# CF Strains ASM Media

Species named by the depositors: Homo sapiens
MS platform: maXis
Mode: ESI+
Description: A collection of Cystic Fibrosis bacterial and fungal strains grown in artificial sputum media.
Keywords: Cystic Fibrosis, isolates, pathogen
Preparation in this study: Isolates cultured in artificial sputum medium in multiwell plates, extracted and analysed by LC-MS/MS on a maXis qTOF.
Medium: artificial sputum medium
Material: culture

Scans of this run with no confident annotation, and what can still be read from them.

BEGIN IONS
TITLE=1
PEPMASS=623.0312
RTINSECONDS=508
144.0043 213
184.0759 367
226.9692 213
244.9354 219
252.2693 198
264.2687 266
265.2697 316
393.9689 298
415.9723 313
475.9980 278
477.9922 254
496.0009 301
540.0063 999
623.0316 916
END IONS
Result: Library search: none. Formula: undetermined.

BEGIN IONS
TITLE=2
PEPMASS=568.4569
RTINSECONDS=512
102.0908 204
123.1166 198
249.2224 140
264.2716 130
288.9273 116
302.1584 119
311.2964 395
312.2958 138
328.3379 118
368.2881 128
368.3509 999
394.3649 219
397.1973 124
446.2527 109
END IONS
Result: Best ion formula, uncertain: C33H62NO6+. Confidence 0.57.
Peak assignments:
  102.0908 = C5H12NO+
  123.1166 = C9H15+
  249.2224 = C17H29O+
  302.1584 = C14H24NO6+
  311.2964 = C20H39O2+
  368.3509 = C23H46NO2+
  394.3649 = C25H48NO2+

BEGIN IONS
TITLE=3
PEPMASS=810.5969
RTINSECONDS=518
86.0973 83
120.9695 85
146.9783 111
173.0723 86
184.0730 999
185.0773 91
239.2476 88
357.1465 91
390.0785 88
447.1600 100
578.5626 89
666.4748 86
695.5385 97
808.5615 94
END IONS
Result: Probably PC 38:4, C46H84NO8P, as [M+H]+. Confidence 0.74.
Peak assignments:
  86.0973 = C5H12N+
  120.9695 = C2H2O4P+
  184.0730 = C5H15NO4P+
  695.5385 = C41H76O6P+

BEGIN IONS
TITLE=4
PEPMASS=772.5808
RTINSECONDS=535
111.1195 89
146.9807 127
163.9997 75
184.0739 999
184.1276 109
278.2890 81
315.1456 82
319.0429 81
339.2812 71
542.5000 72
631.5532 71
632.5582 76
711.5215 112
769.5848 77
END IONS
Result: Best ion formula, uncertain: C43H83NO8P+.
Peak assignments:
  184.0739 = C5H15NO4P+

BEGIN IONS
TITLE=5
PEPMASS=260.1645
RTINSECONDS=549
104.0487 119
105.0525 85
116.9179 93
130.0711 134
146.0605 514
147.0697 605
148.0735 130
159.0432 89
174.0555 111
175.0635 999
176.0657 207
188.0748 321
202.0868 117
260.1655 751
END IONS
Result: Likely formula C16H21NO2 ([M+H]+, ion C16H22NO2+). A better scan would help confirm this. Confidence 0.87.
Structure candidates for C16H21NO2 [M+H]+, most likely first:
  2-heptyl-3-hydroxy-4(1H)-Quinolone, CCCCCCCc1nc2ccccc2c(O)c1O (16%)
  other (84%)
Peak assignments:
  104.0487 = C7H6N+
  146.0605 = C9H8NO+
  159.0432 = C10H7O2+
  174.0555 = C10H8NO2+ loss of C6H14
  202.0868 = C12H12NO2+ loss of C4H10
  260.1655 = precursor

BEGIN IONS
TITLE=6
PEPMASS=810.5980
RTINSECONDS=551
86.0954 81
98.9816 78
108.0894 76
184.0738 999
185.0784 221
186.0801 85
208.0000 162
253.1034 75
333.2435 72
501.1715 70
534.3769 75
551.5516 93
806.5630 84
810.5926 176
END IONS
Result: Probably PC 38:4, C46H84NO8P, as [M+H]+. Confidence 0.75.
Peak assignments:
  86.0954 = C5H12N+
  184.0738 = C5H15NO4P+
  208.0000 = C5H7NO6P+
  253.1034 = C20H13+
  333.2435 = C21H33O3+
  551.5516 = C40H71+
  810.5926 = precursor

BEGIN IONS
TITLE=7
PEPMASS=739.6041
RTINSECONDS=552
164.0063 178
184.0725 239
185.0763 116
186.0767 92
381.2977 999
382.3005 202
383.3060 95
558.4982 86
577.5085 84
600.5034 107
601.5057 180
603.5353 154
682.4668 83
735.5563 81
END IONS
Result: Ion formula C42H84NaO8+; adduct and structure open. A better scan would help confirm this. Confidence 0.93.
Peak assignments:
  577.5085 = C33H69O7+
  601.5057 = C35H69O7+

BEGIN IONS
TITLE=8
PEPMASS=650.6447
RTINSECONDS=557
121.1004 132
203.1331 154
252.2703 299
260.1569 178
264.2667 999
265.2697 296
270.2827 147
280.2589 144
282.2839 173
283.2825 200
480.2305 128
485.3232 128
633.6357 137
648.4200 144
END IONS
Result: Probably Cer 42:1;O2, C42H83NO3, as [M+H]+. Some main peaks are unassigned, so the spectrum may be mixed.

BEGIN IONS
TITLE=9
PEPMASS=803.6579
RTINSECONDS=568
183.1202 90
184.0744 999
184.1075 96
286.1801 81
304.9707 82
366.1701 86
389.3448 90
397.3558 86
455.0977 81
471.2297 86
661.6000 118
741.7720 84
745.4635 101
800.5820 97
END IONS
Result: Ion formula C45H92N2O7P+; adduct and structure open. A better scan would help confirm this. Confidence 0.91.
Peak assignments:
  389.3448 = C26H45O2+
  397.3558 = C27H45N2+

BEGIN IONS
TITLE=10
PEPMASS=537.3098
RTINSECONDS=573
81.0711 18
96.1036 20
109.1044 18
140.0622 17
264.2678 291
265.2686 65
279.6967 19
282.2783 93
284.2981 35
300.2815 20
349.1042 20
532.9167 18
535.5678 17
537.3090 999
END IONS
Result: Best ion formula, uncertain: C33H42N2NaO3+. This ion alone may not settle the call. Confidence 0.71.
Peak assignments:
  81.0711 = C6H9+
  537.3090 = precursor

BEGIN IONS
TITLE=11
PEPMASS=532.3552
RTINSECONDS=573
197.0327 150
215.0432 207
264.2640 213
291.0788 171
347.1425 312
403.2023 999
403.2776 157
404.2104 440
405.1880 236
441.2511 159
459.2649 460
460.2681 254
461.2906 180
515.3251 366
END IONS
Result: Best ion formula, uncertain: C33H46N3O3+. A better scan would help confirm this.

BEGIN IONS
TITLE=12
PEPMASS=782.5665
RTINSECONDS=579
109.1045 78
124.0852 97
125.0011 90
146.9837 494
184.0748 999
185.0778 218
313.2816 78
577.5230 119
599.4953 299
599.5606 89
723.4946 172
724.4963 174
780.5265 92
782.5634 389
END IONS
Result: Best ion formula, uncertain: C42H82NNaO8P+. Class: Glycerophospholipids. Confidence 0.90.
Peak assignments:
  146.9837 = C4H4O4P+
  723.4946 = C39H73NaO8P+ loss of C3H9N
  782.5634 = precursor

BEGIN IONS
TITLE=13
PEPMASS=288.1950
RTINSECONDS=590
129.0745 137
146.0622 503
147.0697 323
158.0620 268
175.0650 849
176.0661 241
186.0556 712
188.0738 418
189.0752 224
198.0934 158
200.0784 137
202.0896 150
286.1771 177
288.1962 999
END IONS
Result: Best ion formula, uncertain: C18H26NO2+. Some main peaks are unassigned, so the spectrum may be mixed.

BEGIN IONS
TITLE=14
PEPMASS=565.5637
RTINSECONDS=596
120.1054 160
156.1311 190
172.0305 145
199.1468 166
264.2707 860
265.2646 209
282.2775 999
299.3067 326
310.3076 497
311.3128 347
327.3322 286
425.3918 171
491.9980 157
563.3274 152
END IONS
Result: Best ion formula, uncertain: C36H73N2O2+. A better scan would help confirm this. Some main peaks are unassigned, so the spectrum may be mixed.

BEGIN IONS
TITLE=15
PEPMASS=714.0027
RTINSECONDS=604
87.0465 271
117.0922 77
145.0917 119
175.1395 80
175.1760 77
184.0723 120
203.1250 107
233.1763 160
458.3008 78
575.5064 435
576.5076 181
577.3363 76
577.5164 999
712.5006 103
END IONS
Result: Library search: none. Formula: undetermined. Fragments with one fitting formula: 117.0922 C6H13O2+.
